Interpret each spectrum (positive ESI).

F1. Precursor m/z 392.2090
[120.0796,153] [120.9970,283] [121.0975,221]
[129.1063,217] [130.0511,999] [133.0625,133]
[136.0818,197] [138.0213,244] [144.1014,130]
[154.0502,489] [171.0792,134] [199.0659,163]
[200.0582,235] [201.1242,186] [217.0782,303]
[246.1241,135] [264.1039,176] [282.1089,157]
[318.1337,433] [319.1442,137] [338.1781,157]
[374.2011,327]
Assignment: Mass differences fit H2O to 374.2011, 3 H2O to 338.1781. Fragments with one fitting formula: 130.0511 C5H8NO3+, 121.0975 C4H13N2O2+. It comes off at 166 s.

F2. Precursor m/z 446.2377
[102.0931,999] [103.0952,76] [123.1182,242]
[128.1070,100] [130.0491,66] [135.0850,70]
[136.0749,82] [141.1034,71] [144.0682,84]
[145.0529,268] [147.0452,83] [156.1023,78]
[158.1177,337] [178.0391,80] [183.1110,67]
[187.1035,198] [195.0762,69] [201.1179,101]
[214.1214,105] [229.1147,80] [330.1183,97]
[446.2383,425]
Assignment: Fragments with one fitting formula: 141.1034 C7H13N2O+, 123.1182 C9H15+. It comes off at 169 s.

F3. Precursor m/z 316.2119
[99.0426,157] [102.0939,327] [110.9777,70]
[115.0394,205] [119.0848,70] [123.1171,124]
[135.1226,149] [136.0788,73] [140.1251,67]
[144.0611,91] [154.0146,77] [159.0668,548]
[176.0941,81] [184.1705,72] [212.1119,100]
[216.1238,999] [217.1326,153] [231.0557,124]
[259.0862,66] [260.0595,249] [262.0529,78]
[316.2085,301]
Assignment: Ion C16H30NO5+, likely [M+H]+ of C16H29NO5; structure open. This scan alone may not settle the call. It comes off at 89 s.
Possible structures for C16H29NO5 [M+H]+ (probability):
0.15 COC(=O)CCC(=O)OCCN1C(C)(C)CC(O)CC1(C)C
0.07 C=C(CC(=O)OC)OOCCN1C(C)(C)CC(O)CC1(C)C
0.78 other
Assigned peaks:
216.1238 = C10H18NO4+
184.1705 = C11H22NO+
159.0668 = C7H11O4+
123.1171 = C9H15+
115.0394 = C5H7O3+

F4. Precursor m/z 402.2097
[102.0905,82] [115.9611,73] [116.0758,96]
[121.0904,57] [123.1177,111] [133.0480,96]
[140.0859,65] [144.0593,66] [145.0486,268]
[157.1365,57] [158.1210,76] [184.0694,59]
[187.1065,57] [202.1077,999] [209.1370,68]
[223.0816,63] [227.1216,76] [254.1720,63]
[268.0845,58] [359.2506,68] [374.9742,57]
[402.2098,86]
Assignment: Ion C19H32NO8+, likely [M+H]+ of C19H31NO8; structure open. Likely class: Carboxylic acids and derivatives. This scan alone may not settle the call. It comes off at 136 s.
Possible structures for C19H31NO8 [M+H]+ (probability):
0.18 CC1(C)CC(OC(=O)CCC(=O)O)CC(C)(C)N1CCOC(=O)CCC(=O)O (in silico)
0.82 other
Assigned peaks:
402.2098 = C19H32NO8+ precursor
223.0816 = C8H15O7+
202.1077 = C9H16NO4+
123.1177 = C9H15+

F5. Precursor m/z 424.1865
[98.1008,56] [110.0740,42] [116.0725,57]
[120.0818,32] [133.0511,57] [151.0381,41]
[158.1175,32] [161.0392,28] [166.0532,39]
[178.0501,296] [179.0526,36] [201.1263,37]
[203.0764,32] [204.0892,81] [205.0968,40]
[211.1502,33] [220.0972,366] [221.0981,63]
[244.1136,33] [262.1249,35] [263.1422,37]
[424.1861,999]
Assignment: Ion C23H26N3O5+, likely [M+H]+ of C23H25N3O5; structure open. This scan alone may not settle the call. It comes off at 174 s.
Assigned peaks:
424.1861 = C23H26N3O5+ precursor
262.1249 = C18H16NO+
244.1136 = C18H14N+
220.0972 = C12H14NO3+
211.1502 = C16H19+
205.0968 = C11H13N2O2+
204.0892 = C11H12N2O2+•
201.1263 = C12H15N3+•
178.0501 = C9H8NO3+
166.0532 = C11H6N2+•
158.1175 = C8H16NO2+
151.0381 = C6H5N3O2+•
133.0511 = C5H9O4+
120.0818 = C8H10N+

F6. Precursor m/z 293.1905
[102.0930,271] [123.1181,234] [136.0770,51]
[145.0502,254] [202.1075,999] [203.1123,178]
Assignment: Fragments with one fitting formula: 123.1181 C9H15+. It comes off at 157 s.

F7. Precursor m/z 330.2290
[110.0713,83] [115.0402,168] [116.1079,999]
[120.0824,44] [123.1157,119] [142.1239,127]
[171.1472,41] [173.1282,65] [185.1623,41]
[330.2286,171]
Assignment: Ion C17H32NO5+, likely [M+H]+ of C17H31NO5; structure open. This scan alone may not settle the call. It comes off at 167 s.
Assigned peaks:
330.2286 = C17H32NO5+ precursor
142.1239 = C8H16NO+
116.1079 = C6H14NO+
115.0402 = C5H7O3+

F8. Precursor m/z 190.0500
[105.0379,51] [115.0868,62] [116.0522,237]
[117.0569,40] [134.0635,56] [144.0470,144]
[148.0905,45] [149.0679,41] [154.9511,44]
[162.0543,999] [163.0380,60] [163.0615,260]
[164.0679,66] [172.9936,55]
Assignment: Composition C10H8NO3+; not identified further. This scan alone may not settle the call. It comes off at 75 s.

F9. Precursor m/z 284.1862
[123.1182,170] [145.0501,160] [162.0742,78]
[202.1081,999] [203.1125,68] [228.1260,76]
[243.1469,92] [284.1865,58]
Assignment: Best ion formula, uncertain: C15H26NO4+. This scan alone may not settle the call. It comes off at 176 s.
Assigned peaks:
284.1865 = C15H26NO4+ precursor
202.1081 = C9H16NO4+
145.0501 = C6H9O4+
123.1182 = C9H15+

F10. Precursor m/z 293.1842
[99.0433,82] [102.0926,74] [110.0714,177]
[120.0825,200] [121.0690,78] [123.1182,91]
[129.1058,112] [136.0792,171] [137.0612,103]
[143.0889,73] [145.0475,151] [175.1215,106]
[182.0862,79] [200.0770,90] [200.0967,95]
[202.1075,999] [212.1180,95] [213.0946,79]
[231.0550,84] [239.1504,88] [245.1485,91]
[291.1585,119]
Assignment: Best ion formula, uncertain: C16H25N2O3+. This scan alone may not settle the call. Some main peaks are unassigned, so the spectrum may be mixed. It comes off at 148 s.

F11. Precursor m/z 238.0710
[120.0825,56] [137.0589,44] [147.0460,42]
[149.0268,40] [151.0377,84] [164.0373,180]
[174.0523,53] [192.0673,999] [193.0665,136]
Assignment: Ion C11H12NO5+, likely [M+H]+ of C11H11NO5; structure open. This scan alone may not settle the call. It comes off at 136 s.
Assigned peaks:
192.0673 = C10H10NO3+

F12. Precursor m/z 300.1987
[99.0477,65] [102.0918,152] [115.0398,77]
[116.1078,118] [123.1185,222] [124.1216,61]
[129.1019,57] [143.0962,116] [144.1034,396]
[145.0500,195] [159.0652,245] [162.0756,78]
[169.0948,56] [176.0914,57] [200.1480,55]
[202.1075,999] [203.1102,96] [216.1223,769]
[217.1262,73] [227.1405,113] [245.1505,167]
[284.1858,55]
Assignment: Fragments with one fitting formula: 144.1034 C7H14NO2+, 116.1078 C6H14NO+. It comes off at 168 s.

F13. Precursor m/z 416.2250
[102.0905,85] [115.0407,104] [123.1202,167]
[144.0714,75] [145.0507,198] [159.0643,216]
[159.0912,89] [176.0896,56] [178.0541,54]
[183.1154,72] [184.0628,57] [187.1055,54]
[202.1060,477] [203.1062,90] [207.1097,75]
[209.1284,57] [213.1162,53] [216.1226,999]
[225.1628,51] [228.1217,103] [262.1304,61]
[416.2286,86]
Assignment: Ion C20H34NO8+, likely [M+H]+ of C20H33NO8; structure open. This scan alone may not settle the call. It comes off at 166 s.
Possible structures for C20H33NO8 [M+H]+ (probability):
0.14 COC(=O)CCC(=O)OCCN1C(C)(C)CC(OC(=O)CCC(=O)O)CC1(C)C (in silico)
0.86 other
Assigned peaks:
416.2286 = C20H34NO8+ precursor
262.1304 = C11H20NO6+
216.1226 = C10H18NO4+
203.1062 = C13H15O2+
145.0507 = C6H9O4+

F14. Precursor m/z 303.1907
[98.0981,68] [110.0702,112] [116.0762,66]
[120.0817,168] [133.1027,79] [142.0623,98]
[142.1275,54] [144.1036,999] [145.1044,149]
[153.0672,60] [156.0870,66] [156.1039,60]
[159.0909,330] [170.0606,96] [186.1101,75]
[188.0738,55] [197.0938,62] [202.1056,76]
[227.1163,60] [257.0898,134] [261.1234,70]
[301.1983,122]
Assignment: Best ion formula, uncertain: C14H27N2O5+. This scan alone may not settle the call. Some main peaks are unassigned, so the spectrum may be mixed. It comes off at 161 s.

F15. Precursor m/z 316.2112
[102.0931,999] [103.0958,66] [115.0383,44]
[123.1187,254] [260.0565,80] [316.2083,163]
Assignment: Composition C16H30NO5+; not identified further. This scan alone may not settle the call. Some main peaks are unassigned, so the spectrum may be mixed. It comes off at 137 s.

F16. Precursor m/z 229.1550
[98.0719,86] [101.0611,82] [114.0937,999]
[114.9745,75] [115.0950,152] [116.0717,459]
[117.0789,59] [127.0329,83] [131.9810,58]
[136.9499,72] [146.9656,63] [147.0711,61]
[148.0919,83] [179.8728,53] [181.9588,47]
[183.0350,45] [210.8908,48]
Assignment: Composition C11H21N2O3+; not identified further. This scan alone may not settle the call. Some main peaks are unassigned, so the spectrum may be mixed. It comes off at 62 s.

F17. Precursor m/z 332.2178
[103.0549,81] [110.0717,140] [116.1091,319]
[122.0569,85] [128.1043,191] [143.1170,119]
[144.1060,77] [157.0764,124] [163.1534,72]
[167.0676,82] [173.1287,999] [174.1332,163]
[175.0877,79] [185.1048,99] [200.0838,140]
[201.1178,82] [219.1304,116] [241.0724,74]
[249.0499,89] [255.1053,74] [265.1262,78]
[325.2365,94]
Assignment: Best ion formula, uncertain: C15H30N3O5+. It comes off at 172 s.
Possible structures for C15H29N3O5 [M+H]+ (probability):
0.14 Thr-Val-Leu, CC(C)CC(NC(=O)C(NC(=O)C(N)C(C)O)C(C)C)C(=O)O
0.05 Ser-Leu-Leu, CC(C)CC(NC(=O)C(CC(C)C)NC(=O)C(N)CO)C(=O)O
0.04 Ser-Ile-Ile, CCC(C)C(NC(=O)C(NC(=O)C(N)CO)C(C)CC)C(=O)O
0.03 Ser-Leu-Ile, CCC(C)C(NC(=O)C(CC(C)C)NC(=O)C(N)CO)C(=O)O
0.74 other
Assigned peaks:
175.0877 = C10H11N2O+
173.1287 = C8H17N2O2+
167.0676 = C4H11N2O5+
157.0764 = C10H9N2+
110.0717 = C5H8N3+
103.0549 = C8H7+

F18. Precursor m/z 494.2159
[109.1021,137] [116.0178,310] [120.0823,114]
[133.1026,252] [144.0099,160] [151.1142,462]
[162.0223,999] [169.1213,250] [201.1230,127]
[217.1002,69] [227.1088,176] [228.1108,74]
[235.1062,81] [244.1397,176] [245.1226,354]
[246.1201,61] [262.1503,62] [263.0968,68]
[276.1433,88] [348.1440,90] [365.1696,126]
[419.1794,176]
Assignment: Ion C20H36N3O9S+, likely [M+H]+ of C20H35N3O9S; structure open. Likely class: Carboxylic acids and derivatives. This scan alone may not settle the call. It comes off at 175 s.
Possible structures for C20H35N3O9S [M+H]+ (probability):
0.14 NC(CCC(=O)NC(CSC(CCCCCCCO)CC(=O)O)C(=O)NCC(=O)O)C(=O)O (in silico)
0.86 other
Assigned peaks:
276.1433 = C12H22NO6+
263.0968 = C11H19O5S+
245.1226 = C12H21O3S+
227.1088 = C15H15O2+
217.1002 = C9H17N2O2S+
201.1230 = C9H17N2O3+
162.0223 = C5H8NO3S+
133.1026 = C10H13+
120.0823 = C8H10N+
116.0178 = C4H6NOS+
109.1021 = C8H13+

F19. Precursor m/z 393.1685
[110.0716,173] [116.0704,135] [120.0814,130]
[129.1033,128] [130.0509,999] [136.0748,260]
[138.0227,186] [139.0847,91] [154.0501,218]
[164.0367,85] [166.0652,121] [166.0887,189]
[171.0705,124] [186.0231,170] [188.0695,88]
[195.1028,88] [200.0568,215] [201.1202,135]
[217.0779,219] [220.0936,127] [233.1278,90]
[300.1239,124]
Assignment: Ion C16H29N2O7S+, likely [M+H]+ of C16H28N2O7S; structure open. This scan alone may not settle the call. It comes off at 167 s.
Assigned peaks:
233.1278 = C13H17N2O2+
200.0568 = C8H10NO5+
195.1028 = C11H15O3+
186.0231 = C7H8NO3S+
166.0652 = C12H8N+
154.0501 = C7H8NO3+
138.0227 = C3H8NO3S+
130.0509 = C5H8NO3+
129.1033 = C6H13N2O+
120.0814 = C8H10N+
116.0704 = C5H10NO2+

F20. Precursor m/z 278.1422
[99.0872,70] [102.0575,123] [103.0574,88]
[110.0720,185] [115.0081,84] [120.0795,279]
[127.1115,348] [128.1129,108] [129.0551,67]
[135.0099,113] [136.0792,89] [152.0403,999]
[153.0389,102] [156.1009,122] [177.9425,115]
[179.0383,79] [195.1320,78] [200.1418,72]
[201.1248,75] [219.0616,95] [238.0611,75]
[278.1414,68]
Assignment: Composition C12H24NO4S+; not identified further. This scan alone may not settle the call. Some main peaks are unassigned, so the spectrum may be mixed. It comes off at 168 s.

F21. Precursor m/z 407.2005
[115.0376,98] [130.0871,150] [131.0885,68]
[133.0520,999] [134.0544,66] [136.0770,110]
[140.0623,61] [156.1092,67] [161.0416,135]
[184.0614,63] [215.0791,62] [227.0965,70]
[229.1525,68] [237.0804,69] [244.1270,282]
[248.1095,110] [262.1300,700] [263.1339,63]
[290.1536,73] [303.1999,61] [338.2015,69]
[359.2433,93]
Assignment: Fragments with one fitting formula: 136.0770 C8H10NO+, 130.0871 C6H12NO2+. It comes off at 129 s.

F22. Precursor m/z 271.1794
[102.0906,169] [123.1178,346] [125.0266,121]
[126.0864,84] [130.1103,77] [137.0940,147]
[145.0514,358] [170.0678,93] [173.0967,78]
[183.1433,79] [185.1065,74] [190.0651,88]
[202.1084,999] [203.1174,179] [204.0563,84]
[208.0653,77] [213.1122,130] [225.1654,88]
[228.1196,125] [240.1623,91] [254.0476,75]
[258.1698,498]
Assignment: Mass differences fit C5H8 to 203.1174. Fragments with one fitting formula: 123.1178 C9H15+. It comes off at 159 s.

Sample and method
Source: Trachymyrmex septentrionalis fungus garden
MS platform: maXis
Method: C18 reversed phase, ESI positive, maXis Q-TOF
Material: fungus garden
Extract: dichloromethane:methanol 2:1
Project: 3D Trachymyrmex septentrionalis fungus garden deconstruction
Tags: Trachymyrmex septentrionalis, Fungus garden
